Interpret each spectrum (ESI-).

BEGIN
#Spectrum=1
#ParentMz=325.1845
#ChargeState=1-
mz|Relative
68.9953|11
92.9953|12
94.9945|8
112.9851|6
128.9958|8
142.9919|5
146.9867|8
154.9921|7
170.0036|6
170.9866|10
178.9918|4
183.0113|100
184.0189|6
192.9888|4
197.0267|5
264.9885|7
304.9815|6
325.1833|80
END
Ion C18H29O3S-, likely [M-H]- of C18H30O3S; structure open. Likely class: Benzene and substituted derivatives. Estimated probability 0.86. The spectrum may be mixed. Observed at 711 s. Collision energy 35.
Structure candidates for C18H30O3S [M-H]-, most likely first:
- 0.26 Dodecylbenzenesulfonic acid, CCCCCCCCCCCCc1ccc(S(=O)(=O)O)cc1
- 0.13 4-dodecan-3-ylbenzenesulfonic acid, CCCCCCCCCC(CC)c1ccc(S(=O)(=O)O)cc1
- 0.07 2-dodecylbenzenesulfonic acid, CCCCCCCCCCCCc1ccccc1S(=O)(=O)O
- 0.54 not listed
Peaks:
- 325.1833: precursor
- 197.0267: C9H9O3S-
- 183.0113: C8H7O3S-

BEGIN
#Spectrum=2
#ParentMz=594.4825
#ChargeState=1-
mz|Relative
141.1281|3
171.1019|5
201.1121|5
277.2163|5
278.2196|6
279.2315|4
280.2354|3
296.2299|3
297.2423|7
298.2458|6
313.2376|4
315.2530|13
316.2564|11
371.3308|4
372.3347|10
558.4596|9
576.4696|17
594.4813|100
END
The ion is C36H65O6-. What was isolated is the M+1 isotope of that ion. Observed at 710 s. Collision energy 35.

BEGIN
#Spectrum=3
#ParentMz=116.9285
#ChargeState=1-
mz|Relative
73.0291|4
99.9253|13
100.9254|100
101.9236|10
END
Likely inorganic or metal-containing ion. Estimated probability 0.80. Observed at 711 s. Collision energy 35.

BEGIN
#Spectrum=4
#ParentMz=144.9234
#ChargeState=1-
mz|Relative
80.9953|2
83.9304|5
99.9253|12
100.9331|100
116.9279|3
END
Likely inorganic or metal-containing ion. Estimated probability 0.80. Observed at 708 s. Collision energy 35.

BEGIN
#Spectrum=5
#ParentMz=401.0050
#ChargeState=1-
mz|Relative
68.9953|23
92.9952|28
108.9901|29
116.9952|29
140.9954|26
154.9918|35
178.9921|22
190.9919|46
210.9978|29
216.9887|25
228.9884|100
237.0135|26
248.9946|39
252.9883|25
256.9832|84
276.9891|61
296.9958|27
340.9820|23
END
Neutral losses: C2H4O2 to 340.9820. No confident formula. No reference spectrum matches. Observed at 708 s. Collision energy 35.

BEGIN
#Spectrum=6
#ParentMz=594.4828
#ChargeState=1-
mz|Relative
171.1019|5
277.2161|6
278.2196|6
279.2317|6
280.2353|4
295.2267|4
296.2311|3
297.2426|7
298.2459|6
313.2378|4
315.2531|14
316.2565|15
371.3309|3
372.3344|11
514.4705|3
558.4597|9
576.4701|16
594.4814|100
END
The ion is C36H65O6-. What was isolated is the M+1 isotope of that ion. Observed at 713 s. Collision energy 35.

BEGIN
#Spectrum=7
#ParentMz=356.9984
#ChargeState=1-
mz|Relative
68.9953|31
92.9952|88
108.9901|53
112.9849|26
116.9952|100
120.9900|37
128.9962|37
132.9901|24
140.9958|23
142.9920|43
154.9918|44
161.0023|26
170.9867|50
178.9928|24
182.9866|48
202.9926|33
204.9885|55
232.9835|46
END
No confident formula. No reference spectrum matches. Observed at 705 s. Collision energy 35.

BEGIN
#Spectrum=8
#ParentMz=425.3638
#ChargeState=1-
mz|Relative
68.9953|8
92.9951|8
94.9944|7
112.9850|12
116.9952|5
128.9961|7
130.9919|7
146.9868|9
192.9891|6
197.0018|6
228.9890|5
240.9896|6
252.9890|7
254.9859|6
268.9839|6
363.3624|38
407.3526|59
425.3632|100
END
The ion is C26H49O4-. Observed at 706 s. Collision energy 35.

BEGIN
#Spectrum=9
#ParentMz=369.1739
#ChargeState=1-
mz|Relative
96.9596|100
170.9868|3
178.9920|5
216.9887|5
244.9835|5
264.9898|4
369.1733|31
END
[M-H]- of C19H30O5S; a weak lead is epiandrosterone sulfate, CC12CCC3C(CCC4CC(OS(=O)(=O)O)CCC43C)C1CCC2=O or something close to it. Estimated probability 0.59. The spectrum may be mixed. Observed at 705 s. Collision energy 35.
Structure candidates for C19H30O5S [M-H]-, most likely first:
- 0.50 epiandrosterone sulfate, CC12CCC3C(CCC4CC(OS(=O)(=O)O)CCC43C)C1CCC2=O
- 0.07 4-androsten-3beta,17beta-diol 17-sulfate, CC12CCC(O)C=C1CCC1C2CCC2(C)C(OS(=O)(=O)O)CCC12
- 0.05 CC12CCCCC1=CCC1C2CCC2(C(O)OS(=O)(=O)O)CCCC12
- 0.38 not listed
Peaks:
- 369.1733: precursor
- 96.9596: HO4S-

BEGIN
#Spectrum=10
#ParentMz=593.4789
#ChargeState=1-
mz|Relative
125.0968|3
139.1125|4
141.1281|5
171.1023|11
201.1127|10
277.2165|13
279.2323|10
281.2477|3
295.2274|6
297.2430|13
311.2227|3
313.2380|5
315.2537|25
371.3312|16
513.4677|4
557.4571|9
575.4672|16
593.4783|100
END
Ion C36H65O6-, likely [M-H]- of C36H66O6; structure open. Observed at 710 s. Collision energy 35.

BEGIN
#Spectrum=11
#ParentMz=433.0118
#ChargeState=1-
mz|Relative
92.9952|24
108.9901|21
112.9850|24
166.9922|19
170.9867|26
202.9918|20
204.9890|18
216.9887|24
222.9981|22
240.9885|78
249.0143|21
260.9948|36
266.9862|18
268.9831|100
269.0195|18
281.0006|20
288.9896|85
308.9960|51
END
Likely metal adduct ion. Estimated probability 0.56. Observed at 711 s. Collision energy 35.

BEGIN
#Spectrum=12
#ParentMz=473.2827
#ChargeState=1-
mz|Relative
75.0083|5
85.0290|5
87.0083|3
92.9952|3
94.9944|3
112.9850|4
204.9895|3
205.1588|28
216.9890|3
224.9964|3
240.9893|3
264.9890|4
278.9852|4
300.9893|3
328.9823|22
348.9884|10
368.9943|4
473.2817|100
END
Best ion formula, uncertain: C28H42O4P-. This spectrum alone may not be enough to confirm it. The spectrum may be mixed. Observed at 712 s. Collision energy 35.

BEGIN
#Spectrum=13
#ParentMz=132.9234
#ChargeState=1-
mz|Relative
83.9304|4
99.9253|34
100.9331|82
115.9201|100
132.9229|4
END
Likely inorganic or metal-containing ion. Estimated probability 0.80. Observed at 711 s. Collision energy 35.

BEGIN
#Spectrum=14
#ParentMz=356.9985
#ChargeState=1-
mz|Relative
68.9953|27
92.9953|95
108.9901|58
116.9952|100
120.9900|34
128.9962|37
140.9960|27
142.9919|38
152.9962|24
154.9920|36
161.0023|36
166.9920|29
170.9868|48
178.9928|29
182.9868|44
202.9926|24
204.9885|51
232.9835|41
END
No confident formula. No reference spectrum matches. Observed at 709 s. Collision energy 35.

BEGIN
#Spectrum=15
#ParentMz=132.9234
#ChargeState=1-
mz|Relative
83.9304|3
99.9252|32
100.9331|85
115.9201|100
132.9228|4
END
Likely inorganic or metal-containing ion. Estimated probability 0.80. Observed at 705 s. Collision energy 35.

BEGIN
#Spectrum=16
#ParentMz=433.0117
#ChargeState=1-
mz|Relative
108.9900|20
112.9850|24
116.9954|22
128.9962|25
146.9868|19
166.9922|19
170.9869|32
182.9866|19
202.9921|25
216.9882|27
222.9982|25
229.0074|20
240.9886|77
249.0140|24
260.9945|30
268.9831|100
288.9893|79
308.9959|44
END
Likely metal adduct ion. Estimated probability 0.56. Observed at 707 s. Collision energy 35.

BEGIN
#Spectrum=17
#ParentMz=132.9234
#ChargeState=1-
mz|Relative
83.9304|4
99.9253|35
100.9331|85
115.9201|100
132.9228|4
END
Likely inorganic or metal-containing ion. Estimated probability 0.80. Observed at 708 s. Collision energy 35.

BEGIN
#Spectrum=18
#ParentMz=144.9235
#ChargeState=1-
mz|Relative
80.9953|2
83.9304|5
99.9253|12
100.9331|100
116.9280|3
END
Likely inorganic or metal-containing ion. Estimated probability 0.80. Observed at 711 s. Collision energy 35.

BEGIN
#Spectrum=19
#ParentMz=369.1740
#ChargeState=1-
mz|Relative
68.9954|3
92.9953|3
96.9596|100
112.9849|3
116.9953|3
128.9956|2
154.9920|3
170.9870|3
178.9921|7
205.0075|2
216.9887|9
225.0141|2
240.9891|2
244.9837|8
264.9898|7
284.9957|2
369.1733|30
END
[M-H]- of C19H30O5S; a weak lead is epiandrosterone sulfate, CC12CCC3C(CCC4CC(OS(=O)(=O)O)CCC43C)C1CCC2=O or something close to it. Estimated probability 0.59. The spectrum may be mixed. Observed at 708 s. Collision energy 35.
Structure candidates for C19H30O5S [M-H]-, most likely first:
- 0.50 epiandrosterone sulfate, CC12CCC3C(CCC4CC(OS(=O)(=O)O)CCC43C)C1CCC2=O
- 0.07 4-androsten-3beta,17beta-diol 17-sulfate, CC12CCC(O)C=C1CCC1C2CCC2(C)C(OS(=O)(=O)O)CCC12
- 0.05 CC12CCCCC1=CCC1C2CCC2(C(O)OS(=O)(=O)O)CCCC12
- 0.38 not listed
Peaks:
- 369.1733: precursor
- 96.9596: HO4S-

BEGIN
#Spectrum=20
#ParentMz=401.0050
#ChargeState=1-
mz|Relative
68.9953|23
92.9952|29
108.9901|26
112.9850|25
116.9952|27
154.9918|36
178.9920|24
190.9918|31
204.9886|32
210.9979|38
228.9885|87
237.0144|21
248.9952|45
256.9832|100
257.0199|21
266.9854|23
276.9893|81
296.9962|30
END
No confident formula. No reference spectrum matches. Observed at 712 s. Collision energy 35.

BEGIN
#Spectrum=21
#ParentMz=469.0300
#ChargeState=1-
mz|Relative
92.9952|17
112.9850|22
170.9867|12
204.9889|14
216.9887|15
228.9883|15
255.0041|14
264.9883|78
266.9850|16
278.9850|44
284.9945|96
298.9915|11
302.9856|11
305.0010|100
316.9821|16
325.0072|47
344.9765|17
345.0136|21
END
Likely metal adduct ion. Estimated probability 0.62. Observed at 710 s. Collision energy 35.

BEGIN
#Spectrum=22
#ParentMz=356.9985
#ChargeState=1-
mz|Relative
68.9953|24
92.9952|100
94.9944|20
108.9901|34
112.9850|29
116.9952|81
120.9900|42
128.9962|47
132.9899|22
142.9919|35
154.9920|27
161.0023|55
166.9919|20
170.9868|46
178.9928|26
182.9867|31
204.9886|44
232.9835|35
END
No confident formula. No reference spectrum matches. Observed at 712 s. Collision energy 35.

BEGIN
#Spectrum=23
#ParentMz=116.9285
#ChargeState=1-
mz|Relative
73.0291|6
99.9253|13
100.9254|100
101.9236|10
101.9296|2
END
Likely inorganic or metal-containing ion. Estimated probability 0.80. Observed at 707 s. Collision energy 35.

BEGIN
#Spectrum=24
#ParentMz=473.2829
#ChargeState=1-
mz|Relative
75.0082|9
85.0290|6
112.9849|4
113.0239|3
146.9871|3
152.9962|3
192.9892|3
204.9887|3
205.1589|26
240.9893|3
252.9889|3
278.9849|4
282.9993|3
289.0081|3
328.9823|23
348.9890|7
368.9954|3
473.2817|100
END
Best ion formula, uncertain: C28H42O4P-. This spectrum alone may not be enough to confirm it. The spectrum may be mixed. Observed at 709 s. Collision energy 35.

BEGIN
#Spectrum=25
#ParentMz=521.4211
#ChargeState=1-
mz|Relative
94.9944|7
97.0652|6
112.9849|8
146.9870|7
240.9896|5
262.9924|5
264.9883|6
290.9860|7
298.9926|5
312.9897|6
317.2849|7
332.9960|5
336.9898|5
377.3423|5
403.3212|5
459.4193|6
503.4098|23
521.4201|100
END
Best ion formula, uncertain: C32H57O5-. Observed at 713 s. Collision energy 35.

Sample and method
Species: Homo sapiens
Instrument: Thermo Orbitrap Fusion Lumos Tribrid
Time: day 28 after CAR T infusion
Clinical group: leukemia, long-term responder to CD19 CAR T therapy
Treatment: CD19 CAR T cell therapy
Method: reversed-phase negative
Material: bone marrow serum
Sample: outcome: Long-term responders
Title: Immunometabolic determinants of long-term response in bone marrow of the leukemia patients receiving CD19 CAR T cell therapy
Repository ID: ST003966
